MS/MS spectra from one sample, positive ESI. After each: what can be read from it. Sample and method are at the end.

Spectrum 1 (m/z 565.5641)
dominant (33-100%) at m/z 565.568 [C36H73N2O2+ (precursor)]; 310.312 [C20H40NO+]; 282.278 [C18H36NO+].
intermediate (8-33%) at m/z 563.518; 327.334; 311.312; 309.324 [C20H41N2+]; 299.306 [C18H39N2O+]; 281.291.
minor (0-8%) at m/z 563.380; 548.550; 401.142; 323.336; 313.278; 312.315; 300.311; 295.312 [C19H39N2+]; 284.299; 283.287; 262.110; 245.192; 237.218; 224.139; 207.139 [C13H19O2+]; 187.152; 151.109; 141.129; 81.067.
Annotation: Likely N-[2-(hexadecanoylamino)ethyl]octadecanamide, CCCCCCCCCCCCCCCCCC(=O)NCCNC(=O)CCCCCCCCCCCCCCC or a close isomer (C36H72N2O2, [M+H]+). Class: Fatty Acyls. This scan alone may not settle the call. Confidence 0.74. Retention time: 9.6 min.
Chance of each structure for C36H72N2O2 [M+H]+: 74% N-[2-(hexadecanoylamino)ethyl]octadecanamide, CCCCCCCCCCCCCCCCCC(=O)NCCNC(=O)CCCCCCCCCCCCCCC; 26% something else

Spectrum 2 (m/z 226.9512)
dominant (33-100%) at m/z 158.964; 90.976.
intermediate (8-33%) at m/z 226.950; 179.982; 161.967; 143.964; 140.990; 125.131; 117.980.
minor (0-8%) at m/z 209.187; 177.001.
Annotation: Reads as inorganic or metal-containing ion. Confidence 0.80. Retention time: 9.9 min.

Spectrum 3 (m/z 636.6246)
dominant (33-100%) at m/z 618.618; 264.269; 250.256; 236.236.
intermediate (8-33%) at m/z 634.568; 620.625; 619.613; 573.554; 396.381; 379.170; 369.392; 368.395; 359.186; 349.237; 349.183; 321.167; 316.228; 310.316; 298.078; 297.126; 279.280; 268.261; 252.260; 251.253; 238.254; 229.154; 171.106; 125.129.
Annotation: Best ion formula, uncertain: C41H82NO3+. Retention time: 9.8 min.

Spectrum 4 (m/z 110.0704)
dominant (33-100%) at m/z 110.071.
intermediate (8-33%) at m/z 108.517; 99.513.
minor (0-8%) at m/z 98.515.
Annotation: Ion formula C5H8N3+; adduct and structure open. This scan alone may not settle the call. Retention time: 9.9 min.

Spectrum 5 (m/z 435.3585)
dominant (33-100%) at m/z 98.984 [H4O4P+].
intermediate (8-33%) at m/z 433.301; 433.276; 433.200; 318.213; 267.169; 247.088; 233.219; 214.006; 201.077; 197.072; 111.082; 109.078.
minor (0-8%) at m/z 401.406; 391.183.
Annotation: C24H52O4P+; most likely C24H51O4P as [M+H]+. No structure assigned. Class: Organic phosphoric acids and derivatives. Confidence 0.79. Retention time: 9.8 min.
Chance of each structure for C24H51O4P [M+H]+: 43% Tris(2-ethylhexyl)phosphate, CCCCC(CC)COP(=O)(OCC(CC)CCCC)OCC(CC)CCCC; 5% didodecyl hydrogen phosphate, CCCCCCCCCCCCOP(=O)(O)OCCCCCCCCCCCC; 4% trioctyl phosphate, CCCCCCCCOP(=O)(OCCCCCCCC)OCCCCCCCC; 48% something else

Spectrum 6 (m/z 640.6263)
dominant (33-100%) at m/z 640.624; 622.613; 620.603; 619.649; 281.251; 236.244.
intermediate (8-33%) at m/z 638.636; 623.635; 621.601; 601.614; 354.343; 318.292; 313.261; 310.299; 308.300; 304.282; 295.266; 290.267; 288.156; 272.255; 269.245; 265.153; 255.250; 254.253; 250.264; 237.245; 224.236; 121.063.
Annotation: Best ion formula, uncertain: C40H82NO4+. Retention time: 9.8 min.

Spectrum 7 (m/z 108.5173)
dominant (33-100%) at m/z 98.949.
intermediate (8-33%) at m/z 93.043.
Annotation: Reads as inorganic or metal-containing ion. This scan alone may not settle the call. Confidence 0.76. Retention time: 9.9 min.

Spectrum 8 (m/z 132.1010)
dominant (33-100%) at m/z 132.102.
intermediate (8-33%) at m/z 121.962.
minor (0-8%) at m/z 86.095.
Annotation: C6H14NO2+; most likely C6H13NO2 as [M+H]+. No structure assigned. Retention time: 9.8 min.

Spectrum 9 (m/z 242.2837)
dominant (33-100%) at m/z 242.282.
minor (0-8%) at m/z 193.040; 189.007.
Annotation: Ion formula C16H36N+; adduct and structure open. This scan alone may not settle the call. Retention time: 9.9 min.

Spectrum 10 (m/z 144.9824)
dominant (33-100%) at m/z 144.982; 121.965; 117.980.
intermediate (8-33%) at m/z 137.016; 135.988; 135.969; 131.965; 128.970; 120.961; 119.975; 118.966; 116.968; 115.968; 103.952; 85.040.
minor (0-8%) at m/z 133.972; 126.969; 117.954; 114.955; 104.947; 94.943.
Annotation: Reads as inorganic or metal-containing ion. Confidence 0.80. Retention time: 10.0 min.

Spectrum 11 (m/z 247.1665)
dominant (33-100%) at m/z 247.166 [C12H19N6+ (precursor)]; 124.086 [C6H10N3+ (C6H9N3 lost)].
intermediate (8-33%) at m/z 165.114 [C8H13N4+ (C4H6N2 lost)]; 125.089.
Annotation: Ion formula C12H19N6+; adduct and structure open. This scan alone may not settle the call. Confidence 0.95. Retention time: 10.0 min.

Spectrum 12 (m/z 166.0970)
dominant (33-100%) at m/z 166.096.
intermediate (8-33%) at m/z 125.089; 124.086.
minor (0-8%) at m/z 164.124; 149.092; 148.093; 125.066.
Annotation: Best ion formula, uncertain: C8H12N3O+. Retention time: 9.9 min.

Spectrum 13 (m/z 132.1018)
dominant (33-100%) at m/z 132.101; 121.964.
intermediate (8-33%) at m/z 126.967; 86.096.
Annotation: C6H14NO2+; most likely C6H13NO2 as [M+H]+. No structure assigned. Retention time: 9.9 min.

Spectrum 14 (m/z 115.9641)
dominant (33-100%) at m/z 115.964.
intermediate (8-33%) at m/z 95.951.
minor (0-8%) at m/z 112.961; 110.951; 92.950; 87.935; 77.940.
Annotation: Reads as inorganic or metal-containing ion. This scan alone may not settle the call. Confidence 0.69. Retention time: 10.0 min.

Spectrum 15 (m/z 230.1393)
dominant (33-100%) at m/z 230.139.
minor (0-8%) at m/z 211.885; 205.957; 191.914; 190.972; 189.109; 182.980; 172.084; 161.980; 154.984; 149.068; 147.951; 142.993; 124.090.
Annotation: Best ion formula, uncertain: C12H16N5+. Another ion of the same compound would help confirm this. Retention time: 10.0 min.

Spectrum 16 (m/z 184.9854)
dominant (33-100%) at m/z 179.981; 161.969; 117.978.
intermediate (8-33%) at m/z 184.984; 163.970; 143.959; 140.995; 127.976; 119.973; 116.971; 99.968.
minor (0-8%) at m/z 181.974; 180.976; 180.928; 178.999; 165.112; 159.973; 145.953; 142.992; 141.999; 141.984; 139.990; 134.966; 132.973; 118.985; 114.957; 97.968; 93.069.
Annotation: Reads as inorganic or metal-containing ion. Confidence 0.80. Retention time: 10.0 min.

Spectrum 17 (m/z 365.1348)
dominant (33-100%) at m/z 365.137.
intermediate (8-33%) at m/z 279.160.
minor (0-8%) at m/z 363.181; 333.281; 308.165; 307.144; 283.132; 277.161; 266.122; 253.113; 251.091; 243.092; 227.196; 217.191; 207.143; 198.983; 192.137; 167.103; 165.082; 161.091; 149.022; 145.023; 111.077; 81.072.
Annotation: Best ion formula, uncertain: C20H22NaO5+. Another ion of the same compound would help confirm this. Retention time: 9.8 min.

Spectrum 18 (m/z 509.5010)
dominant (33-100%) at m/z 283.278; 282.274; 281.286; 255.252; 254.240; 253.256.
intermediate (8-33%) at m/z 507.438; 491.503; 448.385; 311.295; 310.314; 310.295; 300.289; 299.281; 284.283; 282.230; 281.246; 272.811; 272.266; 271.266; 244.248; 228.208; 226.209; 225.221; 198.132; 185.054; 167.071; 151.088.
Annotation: Best ion formula, uncertain: C32H65N2O2+. This scan alone may not settle the call. Some main peaks are unassigned, so the spectrum may be mixed. Retention time: 9.8 min.

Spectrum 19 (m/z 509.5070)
dominant (33-100%) at m/z 509.502 [C32H65N2O2+ (precursor)]; 282.278 [C18H36NO+]; 254.247 [C16H32NO+].
intermediate (8-33%) at m/z 310.305; 283.290; 281.289; 271.272 [C16H35N2O+]; 255.252; 253.264 [C16H33N2+]; 225.226; 181.120; 121.101 [C9H13+]; 109.100 [C8H13+]; 85.104; 82.992.
minor (0-8%) at m/z 507.427; 448.395; 403.209; 366.366; 299.304 [C18H39N2O+]; 272.277; 266.200; 256.256; 239.098; 195.174 [C13H23O+]; 193.084; 141.160; 127.088 [C6H11N2O+].
Annotation: Best ion formula, uncertain: C32H65N2O2+. This scan alone may not settle the call. Confidence 0.75. Retention time: 9.7 min.

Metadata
Instrument: maXis
Run type: blank
Project: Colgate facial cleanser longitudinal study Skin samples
